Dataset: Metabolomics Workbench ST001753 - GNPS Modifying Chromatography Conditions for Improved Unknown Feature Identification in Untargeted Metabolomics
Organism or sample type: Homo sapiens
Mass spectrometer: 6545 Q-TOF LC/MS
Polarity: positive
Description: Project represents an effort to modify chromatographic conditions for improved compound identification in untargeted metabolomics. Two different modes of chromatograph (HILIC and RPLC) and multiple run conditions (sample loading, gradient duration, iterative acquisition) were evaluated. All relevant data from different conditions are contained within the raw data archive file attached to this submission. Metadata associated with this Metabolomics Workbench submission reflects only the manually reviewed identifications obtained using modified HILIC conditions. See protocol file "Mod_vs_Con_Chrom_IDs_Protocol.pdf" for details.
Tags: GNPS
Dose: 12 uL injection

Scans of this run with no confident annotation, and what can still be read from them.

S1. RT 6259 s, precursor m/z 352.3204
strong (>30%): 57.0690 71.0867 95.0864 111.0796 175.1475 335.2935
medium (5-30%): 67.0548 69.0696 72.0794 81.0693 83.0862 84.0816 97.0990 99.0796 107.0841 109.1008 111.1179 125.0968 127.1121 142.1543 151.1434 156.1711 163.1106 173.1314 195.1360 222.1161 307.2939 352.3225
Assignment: A weak lead: FA 22:3, C22H38O2, [M+NH4]+.
Peak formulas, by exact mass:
57.0690 = C4H9+
67.0548 = C5H7+
69.0696 = C5H9+
81.0693 = C6H9+
83.0862 = C6H11+
95.0864 = C7H11+
99.0796 = C6H11O+
109.1008 = C8H13+
111.0796 = C7H11O+
125.0968 = C8H13O+
127.1121 = C8H15O+
163.1106 = C11H15O+
173.1314 = C13H17+
175.1475 = C13H19+
335.2935 = C22H39O2+ (loss of NH3)
352.3225 = C22H42NO2+ precursor

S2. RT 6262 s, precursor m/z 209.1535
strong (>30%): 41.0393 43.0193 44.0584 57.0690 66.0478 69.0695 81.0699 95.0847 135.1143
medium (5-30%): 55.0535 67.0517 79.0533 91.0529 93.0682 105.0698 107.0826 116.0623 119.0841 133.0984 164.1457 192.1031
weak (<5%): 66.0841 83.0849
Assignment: Composition C13H21O2+; not identified further. A better scan would help confirm this.

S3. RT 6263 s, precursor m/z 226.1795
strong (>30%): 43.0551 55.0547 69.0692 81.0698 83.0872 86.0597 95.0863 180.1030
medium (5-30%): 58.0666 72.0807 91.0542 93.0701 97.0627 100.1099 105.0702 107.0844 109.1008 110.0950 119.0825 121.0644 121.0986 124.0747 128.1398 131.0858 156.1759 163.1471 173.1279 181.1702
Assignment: Ion formula probably C13H24NO2+.
Structure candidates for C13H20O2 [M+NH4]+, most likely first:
CC(=O)C=CC12OC1(C)CCCC2(C)C (21%)
CC(=O)C=CC12OC(CC1C)CC2(C)C (3%)
not listed (76%)
Peak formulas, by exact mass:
43.0551 = C3H7+
55.0547 = C4H7+
69.0692 = C5H9+
72.0807 = C4H10N+
81.0698 = C6H9+
86.0597 = C4H8NO+
91.0542 = C7H7+
93.0701 = C7H9+
95.0863 = C7H11+
105.0702 = C8H9+
107.0844 = C8H11+
109.1008 = C8H13+
121.0644 = C8H9O+
124.0747 = C7H10NO+
131.0858 = C10H11+ (loss of C3H13NO2)
163.1471 = C12H19+ (loss of CH5NO2)

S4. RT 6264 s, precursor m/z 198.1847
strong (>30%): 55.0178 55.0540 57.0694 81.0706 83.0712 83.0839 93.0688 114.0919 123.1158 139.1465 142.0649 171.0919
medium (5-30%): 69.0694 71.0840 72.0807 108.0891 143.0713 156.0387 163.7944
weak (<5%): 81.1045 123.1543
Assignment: A weak lead: FA 12:1 amide, C12H23NO, [M+H]+.
Peak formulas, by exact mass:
55.0178 = C3H3O+
55.0540 = C4H7+
57.0694 = C4H9+
69.0694 = C5H9+
72.0807 = C4H10N+
81.0706 = C6H9+
93.0688 = C7H9+
114.0919 = C6H12NO+ (loss of C6H12)
123.1158 = C9H15+ (loss of C3H9NO)

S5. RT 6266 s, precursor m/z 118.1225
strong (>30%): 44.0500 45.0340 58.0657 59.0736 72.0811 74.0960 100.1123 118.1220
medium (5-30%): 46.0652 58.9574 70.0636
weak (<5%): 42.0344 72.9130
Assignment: Likely N,N-Diethylethanolamine, CCN(CC)CCO (C6H15NO, [M+H]+). Class: Organonitrogen compounds.
Structure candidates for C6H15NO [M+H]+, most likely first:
N,N-Diethylethanolamine, CCN(CC)CCO (80%)
not listed (20%)
Peak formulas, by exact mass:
42.0344 = C2H4N+ (loss of C4H12O)
44.0500 = C2H6N+ (loss of C4H10O)
45.0340 = C2H5O+ (loss of C4H11N)
46.0652 = C2H8N+ (loss of C4H8O)
58.0657 = C3H8N+ (loss of C3H8O)
72.0811 = C4H10N+ (loss of C2H6O)
74.0960 = C4H12N+ (loss of C2H4O)
100.1123 = C6H14N+ (loss of H2O)
118.1220 = C6H16NO+ precursor

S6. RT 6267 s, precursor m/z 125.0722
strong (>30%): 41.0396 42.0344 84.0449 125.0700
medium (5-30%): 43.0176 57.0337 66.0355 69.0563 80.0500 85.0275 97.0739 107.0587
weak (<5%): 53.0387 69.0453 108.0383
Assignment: Ion formula probably C6H9N2O+.
Peak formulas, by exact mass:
41.0396 = C3H5+ (loss of C3H4N2O)
42.0344 = C2H4N+ (loss of C4H5NO)
43.0176 = C2H3O+ (loss of C4H6N2)
53.0387 = C4H5+ (loss of C2H4N2O)
57.0337 = C3H5O+ (loss of C3H4N2)
80.0500 = C5H6N+ (loss of CH3NO)
84.0449 = C4H6NO+ (loss of C2H3N)
125.0700 = C6H9N2O+ precursor

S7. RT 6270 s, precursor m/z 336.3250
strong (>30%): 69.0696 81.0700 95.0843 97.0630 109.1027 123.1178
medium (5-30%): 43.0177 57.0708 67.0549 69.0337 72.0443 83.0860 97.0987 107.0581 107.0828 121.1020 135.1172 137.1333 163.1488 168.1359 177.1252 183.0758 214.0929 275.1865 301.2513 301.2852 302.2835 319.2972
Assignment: Composition C22H42NO+; not identified further.
Peak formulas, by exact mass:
43.0177 = C2H3O+
57.0708 = C4H9+
67.0549 = C5H7+
69.0337 = C4H5O+
69.0696 = C5H9+
72.0443 = C3H6NO+
81.0700 = C6H9+
83.0860 = C6H11+
121.1020 = C9H13+
123.1178 = C9H15+
135.1172 = C10H15+
137.1333 = C10H17+
163.1488 = C12H19+
302.2835 = C21H36N+ (loss of CH6O)
319.2972 = C22H39O+ (loss of NH3)

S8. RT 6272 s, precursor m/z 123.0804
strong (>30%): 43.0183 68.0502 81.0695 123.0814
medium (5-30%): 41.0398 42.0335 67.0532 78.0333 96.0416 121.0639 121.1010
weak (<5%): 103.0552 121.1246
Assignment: Ion formula probably C8H11O+.

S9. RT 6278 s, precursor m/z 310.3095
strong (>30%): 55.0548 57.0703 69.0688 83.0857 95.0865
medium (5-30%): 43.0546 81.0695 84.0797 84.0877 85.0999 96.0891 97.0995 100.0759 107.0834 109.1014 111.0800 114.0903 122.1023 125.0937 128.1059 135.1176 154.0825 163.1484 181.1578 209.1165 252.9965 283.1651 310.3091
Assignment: Ion formula probably C20H40NO+.
Peak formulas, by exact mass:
43.0546 = C3H7+
55.0548 = C4H7+
57.0703 = C4H9+
69.0688 = C5H9+
81.0695 = C6H9+
83.0857 = C6H11+
84.0797 = C5H10N+
95.0865 = C7H11+
100.0759 = C5H10NO+
109.1014 = C8H13+
111.0800 = C7H11O+
114.0903 = C6H12NO+
128.1059 = C7H14NO+
135.1176 = C10H15+
163.1484 = C12H19+
181.1578 = C12H21O+
310.3091 = C20H40NO+ precursor

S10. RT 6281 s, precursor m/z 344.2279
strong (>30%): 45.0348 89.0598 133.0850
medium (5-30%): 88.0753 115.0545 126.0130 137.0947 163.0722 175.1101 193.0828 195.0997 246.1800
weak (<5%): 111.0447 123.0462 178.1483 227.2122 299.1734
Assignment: C14H30O8, seen as [M+NH4]+; assigned to heptaethylene glycol, OCCOCCOCCOCCOCCOCCOCCO. Class: Organooxygen compounds. A better scan would help confirm this.
Structure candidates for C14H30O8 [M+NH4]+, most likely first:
heptaethylene glycol, OCCOCCOCCOCCOCCOCCOCCO (91%)
not listed (9%)
Peak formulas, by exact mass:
89.0598 = C4H9O2+ (*CCOCCO)
115.0545 = C9H7+
133.0850 = C6H13O3+ (*CCOCCOCCO)

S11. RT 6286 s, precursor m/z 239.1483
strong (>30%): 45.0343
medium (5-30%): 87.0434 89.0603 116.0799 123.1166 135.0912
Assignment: Likely pentaethylene glycol, OCCOCCOCCOCCOCCO (C10H22O6, [M+H]+). Class: Organooxygen compounds.
Structure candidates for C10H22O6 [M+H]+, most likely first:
pentaethylene glycol, OCCOCCOCCOCCOCCO (73%)
not listed (27%)
Peak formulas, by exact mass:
45.0343 = C2H5O+
87.0434 = C4H7O2+
89.0603 = C4H9O2+ (*CCOCCO)
123.1166 = C9H15+

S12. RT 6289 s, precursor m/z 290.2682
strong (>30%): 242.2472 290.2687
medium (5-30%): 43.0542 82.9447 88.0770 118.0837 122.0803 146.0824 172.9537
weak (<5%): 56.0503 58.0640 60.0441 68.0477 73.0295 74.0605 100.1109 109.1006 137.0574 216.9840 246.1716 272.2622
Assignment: Ion formula probably C16H36NO3+.
Peak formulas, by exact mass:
43.0542 = C3H7+
56.0503 = C3H6N+
58.0640 = C3H8N+
60.0441 = C2H6NO+
74.0605 = C3H8NO+
100.1109 = C6H14N+
122.0803 = C4H12NO3+
242.2472 = C15H32NO+ (loss of CH4O2)
290.2687 = C16H36NO3+ precursor

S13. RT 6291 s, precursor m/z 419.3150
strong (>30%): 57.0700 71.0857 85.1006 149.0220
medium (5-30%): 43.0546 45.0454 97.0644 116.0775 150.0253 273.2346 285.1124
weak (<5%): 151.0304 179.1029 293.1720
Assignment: Composition C26H43O4+; not identified further. Class: Benzene and substituted derivatives. A better scan would help confirm this.
Peak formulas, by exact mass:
43.0546 = C3H7+
57.0700 = C4H9+
71.0857 = C5H11+
85.1006 = C6H13+
97.0644 = C6H9O+

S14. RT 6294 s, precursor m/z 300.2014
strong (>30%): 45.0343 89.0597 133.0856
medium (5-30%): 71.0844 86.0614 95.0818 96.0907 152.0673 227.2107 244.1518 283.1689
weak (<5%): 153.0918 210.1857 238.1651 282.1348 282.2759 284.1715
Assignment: Likely Hexaethylene glycol, OCCOCCOCCOCCOCCOCCO (C12H26O7, [M+NH4]+).
Structure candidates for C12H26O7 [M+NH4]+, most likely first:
Hexaethylene glycol, OCCOCCOCCOCCOCCOCCO (88%)
not listed (12%)
Peak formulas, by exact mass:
45.0343 = C2H5O+
71.0844 = C5H11+
89.0597 = C4H9O2+ (*CCOCCO)
133.0856 = C6H13O3+ (*CCOCCOCCO)
153.0918 = C9H13O2+

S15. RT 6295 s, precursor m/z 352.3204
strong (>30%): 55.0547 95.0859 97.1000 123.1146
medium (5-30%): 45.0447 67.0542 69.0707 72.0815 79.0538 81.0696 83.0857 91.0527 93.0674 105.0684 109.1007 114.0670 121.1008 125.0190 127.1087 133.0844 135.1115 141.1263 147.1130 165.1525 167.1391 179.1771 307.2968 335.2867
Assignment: Ion formula probably C22H42NO2+.
Peak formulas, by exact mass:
55.0547 = C4H7+
67.0542 = C5H7+
69.0707 = C5H9+
79.0538 = C6H7+
81.0696 = C6H9+
83.0857 = C6H11+
95.0859 = C7H11+
97.1000 = C7H13+
109.1007 = C8H13+
121.1008 = C9H13+
141.1263 = C9H17O+

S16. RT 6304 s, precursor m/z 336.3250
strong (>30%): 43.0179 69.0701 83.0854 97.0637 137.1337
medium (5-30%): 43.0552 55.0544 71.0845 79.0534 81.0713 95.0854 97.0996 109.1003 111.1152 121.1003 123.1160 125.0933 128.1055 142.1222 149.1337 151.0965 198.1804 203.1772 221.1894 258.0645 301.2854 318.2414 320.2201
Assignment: A weak lead: FA 22:2 amide, C22H41NO, [M+H]+.
Peak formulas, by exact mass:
43.0179 = C2H3O+
43.0552 = C3H7+
55.0544 = C4H7+
69.0701 = C5H9+
71.0845 = C5H11+
79.0534 = C6H7+
83.0854 = C6H11+
95.0854 = C7H11+
97.0637 = C6H9O+
109.1003 = C8H13+
121.1003 = C9H13+
123.1160 = C9H15+
142.1222 = C8H16NO+
221.1894 = C15H25O+

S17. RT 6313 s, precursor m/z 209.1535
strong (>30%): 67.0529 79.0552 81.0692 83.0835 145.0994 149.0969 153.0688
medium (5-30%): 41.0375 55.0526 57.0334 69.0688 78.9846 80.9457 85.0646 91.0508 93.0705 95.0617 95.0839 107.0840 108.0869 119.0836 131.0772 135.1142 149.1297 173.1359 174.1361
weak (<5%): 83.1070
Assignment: Composition C13H21O2+; not identified further.

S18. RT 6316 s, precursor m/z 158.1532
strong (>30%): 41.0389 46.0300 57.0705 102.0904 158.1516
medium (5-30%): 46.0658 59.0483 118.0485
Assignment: Likely formula C9H19NO ([M+H]+, ion C9H20NO+). Class: Carboxylic acids and derivatives.
Peak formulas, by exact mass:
41.0389 = C3H5+
46.0658 = C2H8N+
57.0705 = C4H9+
59.0483 = C3H7O+ (loss of C6H13N)
102.0904 = C5H12NO+ (loss of C4H8)

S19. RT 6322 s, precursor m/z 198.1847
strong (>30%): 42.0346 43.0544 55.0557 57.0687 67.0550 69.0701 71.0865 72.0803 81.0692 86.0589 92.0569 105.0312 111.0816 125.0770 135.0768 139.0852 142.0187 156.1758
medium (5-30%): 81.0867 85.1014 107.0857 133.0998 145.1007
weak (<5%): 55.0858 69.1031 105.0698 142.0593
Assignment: Likely formula C12H23NO ([M+H]+, ion C12H24NO+).
